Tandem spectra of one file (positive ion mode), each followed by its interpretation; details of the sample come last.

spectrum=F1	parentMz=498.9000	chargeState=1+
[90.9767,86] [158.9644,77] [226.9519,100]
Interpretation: Reads as salt cluster ion (C7H3O10F6Na6+). (p = 0.96). tR 7.2 min.

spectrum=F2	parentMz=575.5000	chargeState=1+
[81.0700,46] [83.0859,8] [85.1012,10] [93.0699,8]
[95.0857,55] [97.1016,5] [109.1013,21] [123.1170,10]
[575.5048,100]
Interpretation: Fragments with one fitting formula: 123.1170 C9H15+, 109.1013 C8H13+, 97.1016 C7H13+, 95.0857 C7H11+, 93.0699 C7H9+, 85.1012 C6H13+, 83.0859 C6H11+, 81.0700 C6H9+. tR 7.2 min.

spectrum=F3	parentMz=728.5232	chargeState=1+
[79.0544,3] [81.0700,30] [C6H9+] [93.0698,9] [C7H9+] [95.0857,25] [C7H11+]
[107.0856,4] [109.1012,11] [C8H13+] [123.1168,7] [C9H15+] [133.1010,6] [C10H13+]
[161.1325,4] [169.0264,6] [C4H10O5P+] [263.2358,4] [337.2744,8] [C21H37O3+]
[599.5040,100] [C39H67O4+]
Interpretation: [M+NH4]+ of C40H71O8P; probably CCCCCC=CCC=CCCCCCCCC(=O)OCC(COP(=O)(O)OC)OC(=O)CCCCCCCC=CCC=CCCCCC or a near isomer. Class: Glycerophospholipids. (p = 0.74). tR 7.2 min.
Possible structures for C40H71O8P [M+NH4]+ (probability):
- CCCCCC=CCC=CCCCCCCCC(=O)OCC(COP(=O)(O)OC)OC(=O)CCCCCCCC=CCC=CCCCCC: 74%
- CCC=CCC=CCC=CCCCCCCCCCC(=O)OC(COC(=O)CCCCCCCC=CCCCCCC)COP(=O)(O)OC: 3%
- none of these: 23%

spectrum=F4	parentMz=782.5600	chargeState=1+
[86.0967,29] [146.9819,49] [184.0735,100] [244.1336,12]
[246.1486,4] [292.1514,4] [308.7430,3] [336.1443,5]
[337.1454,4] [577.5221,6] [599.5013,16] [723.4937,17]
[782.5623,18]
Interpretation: Probably PC 36:5, C44H78NO8P, as [M+H]+. What was isolated is the M+2 isotope of that ion. (p = 0.71). tR 7.3 min.

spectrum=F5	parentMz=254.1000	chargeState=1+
[87.0442,52] [C4H7O2+] [172.0970,100] [C8H14NO3+ (C2H3NaO2 lost)] [186.1125,4] [194.0789,6] [C8H13NNaO3+ (C2H4O2 lost)]
[254.0999,14] [precursor]
Interpretation: [M+Na]+ of C10H17NO5; best candidate, uncertain: 2-[acetyl(2-acetyloxyethyl)amino]ethyl acetate, CC(=O)OCCN(CCOC(C)=O)C(C)=O. Class: Carboxylic acids and derivatives. (p = 0.65). tR 7.2 min.
Possible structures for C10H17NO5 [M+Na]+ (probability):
- 2-[acetyl(2-acetyloxyethyl)amino]ethyl acetate, CC(=O)OCCN(CCOC(C)=O)C(C)=O: 65%
- none of these: 35%

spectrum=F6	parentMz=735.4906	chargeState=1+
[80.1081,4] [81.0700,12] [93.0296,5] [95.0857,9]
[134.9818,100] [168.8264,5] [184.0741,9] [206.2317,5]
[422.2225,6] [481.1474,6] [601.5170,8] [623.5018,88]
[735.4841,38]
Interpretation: Fragments with one fitting formula: 95.0857 C7H11+, 81.0700 C6H9+. tR 7.2 min.

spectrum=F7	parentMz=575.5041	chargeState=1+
[81.0701,67] [C6H9+] [83.0856,13] [C6H11+] [85.1012,8] [C6H13+] [93.0696,7] [C7H9+]
[95.0858,62] [C7H11+] [109.1011,28] [C8H13+] [123.1171,10] [C9H15+] [200.9304,6]
[239.2386,6] [263.2361,9] [C18H31O+] [307.3376,5] [C22H43+] [315.9431,5]
[365.0121,6] [387.2339,6] [570.3834,6] [575.5062,100] [precursor]
Interpretation: Tentative composition C37H67O4+. This spectrum alone may not be enough to confirm it. (p = 0.76). tR 7.3 min.

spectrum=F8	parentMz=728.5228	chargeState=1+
[81.0702,29] [C6H9+] [83.0859,6] [C6H11+] [93.0701,7] [C7H9+] [95.0855,23] [C7H11+]
[97.1015,4] [107.0856,4] [109.1014,11] [C8H13+] [121.1015,7] [C9H13+]
[123.1169,6] [C9H15+] [133.1014,3] [161.1330,3] [169.0263,6] [C4H10O5P+]
[263.2371,7] [C18H31O+] [599.5041,100] [C39H67O4+]
Interpretation: [M+NH4]+ of C40H71O8P; probably CCCCCC=CCC=CCCCCCCCC(=O)OCC(COP(=O)(O)OC)OC(=O)CCCCCCCC=CCC=CCCCCC or a near isomer. Class: Glycerophospholipids. (p = 0.74). tR 7.3 min.
Possible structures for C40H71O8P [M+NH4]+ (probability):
- CCCCCC=CCC=CCCCCCCCC(=O)OCC(COP(=O)(O)OC)OC(=O)CCCCCCCC=CCC=CCCCCC: 74%
- CCC=CCC=CCC=CCCCCCCCCCC(=O)OC(COC(=O)CCCCCCCC=CCCCCCC)COP(=O)(O)OC: 3%
- none of these: 23%

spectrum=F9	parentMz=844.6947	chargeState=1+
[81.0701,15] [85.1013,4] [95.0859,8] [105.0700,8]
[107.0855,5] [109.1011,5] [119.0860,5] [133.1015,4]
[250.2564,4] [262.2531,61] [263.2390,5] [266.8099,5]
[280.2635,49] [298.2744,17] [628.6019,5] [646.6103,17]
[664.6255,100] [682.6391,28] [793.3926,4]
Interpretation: Neutral losses: C6H10O5 to 682.6391. Fragments with one fitting formula: 119.0860 C9H11+, 105.0700 C8H9+, 95.0859 C7H11+, 81.0701 C6H9+. tR 7.2 min.

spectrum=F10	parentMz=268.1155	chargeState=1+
[87.0443,46] [C4H7O2+] [90.9768,40] [101.0599,60] [C5H9O2+] [158.9652,11]
[172.0971,64] [C8H14NO3+ (C3H5NaO2 lost)] [186.1127,100] [C9H16NO3+ (C2H3NaO2 lost)] [194.0788,5] [C8H13NNaO3+ (C3H6O2 lost)] [208.0949,6] [C9H15NNaO3+ (C2H4O2 lost)]
[268.1147,23] [precursor]
Interpretation: Ion C11H19NNaO5+, likely [M+Na]+ of C11H19NO5; structure open. Class: Carboxylic acids and derivatives. This ion alone may not settle the call. (p = 0.79). tR 7.3 min.

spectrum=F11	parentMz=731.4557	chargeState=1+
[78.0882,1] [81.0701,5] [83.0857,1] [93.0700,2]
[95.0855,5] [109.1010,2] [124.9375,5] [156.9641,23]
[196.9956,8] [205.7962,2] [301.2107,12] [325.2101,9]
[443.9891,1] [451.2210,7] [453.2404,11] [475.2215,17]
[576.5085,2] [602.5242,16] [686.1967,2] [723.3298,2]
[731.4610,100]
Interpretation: Fragments with one fitting formula: 109.1010 C8H13+, 95.0855 C7H11+, 93.0700 C7H9+, 83.0857 C6H11+, 81.0701 C6H9+. tR 7.3 min.

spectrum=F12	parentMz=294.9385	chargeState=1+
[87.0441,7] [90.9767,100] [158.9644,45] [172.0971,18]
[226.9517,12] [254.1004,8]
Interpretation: Likely inorganic or metal-containing ion. (p = 0.80). tR 7.2 min.

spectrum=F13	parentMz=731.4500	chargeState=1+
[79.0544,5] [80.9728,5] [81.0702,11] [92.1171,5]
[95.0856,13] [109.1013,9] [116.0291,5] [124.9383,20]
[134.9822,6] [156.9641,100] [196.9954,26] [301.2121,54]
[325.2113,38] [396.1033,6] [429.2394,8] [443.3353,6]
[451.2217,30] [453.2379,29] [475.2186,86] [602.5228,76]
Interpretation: Fragments with one fitting formula: 109.1013 C8H13+, 95.0856 C7H11+, 81.0702 C6H9+, 79.0544 C6H7+. tR 7.3 min.

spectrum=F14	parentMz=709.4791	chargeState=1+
[81.0701,12] [C6H9+] [83.0856,6] [C6H11+] [85.1014,4] [95.0856,13] [C7H11+]
[109.1013,5] [C8H13+] [134.9819,94] [CH5NaO4P+] [453.2367,5] [C22H39NaO6P+] [575.5052,23] [C37H67O4+]
[597.4863,100] [709.4767,33] [precursor]
Interpretation: Ion C38H71NaO8P+, likely [M+Na]+ of C38H71O8P; structure open. Class: Glycerophospholipids. (p = 0.99). tR 7.2 min.
Possible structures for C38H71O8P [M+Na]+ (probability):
- CCCCCC=CCC=CCCCCCCCC(=O)OC(COC(=O)CCCCCCCCCCCCCCC)COP(=O)(O)OC: 30%
- CCCCCC=CCC=CCCCCCCCC(=O)OCC(COP(=O)(O)OC)OC(=O)CCCCCCCCCCCCCCC (in silico): 5%
- CCCCCCC=CCC=CCCCCCCCC(=O)OC(COC(=O)CCCCCCCCCCCCCC)COP(=O)(O)OC: 4%
- CCCCCC=CCC=CCCCCCCCCCC(=O)OC(COC(=O)CCCCCCCCCCCCC)COP(=O)(O)OC: 3%
- none of these: 58%

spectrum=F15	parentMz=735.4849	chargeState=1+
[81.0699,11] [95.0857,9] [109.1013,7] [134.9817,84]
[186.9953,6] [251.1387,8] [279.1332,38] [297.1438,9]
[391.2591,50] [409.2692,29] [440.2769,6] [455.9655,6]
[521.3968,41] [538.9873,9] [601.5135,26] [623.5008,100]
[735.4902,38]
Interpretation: Tentative composition C40H71NaO8P+. What was isolated is the M+2 isotope of that ion. (p = 0.55). tR 7.3 min.

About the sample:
Mass spectrometer: Q-Exactive
Run details: run type: blank
Study: Corn Time Laps II
MassIVE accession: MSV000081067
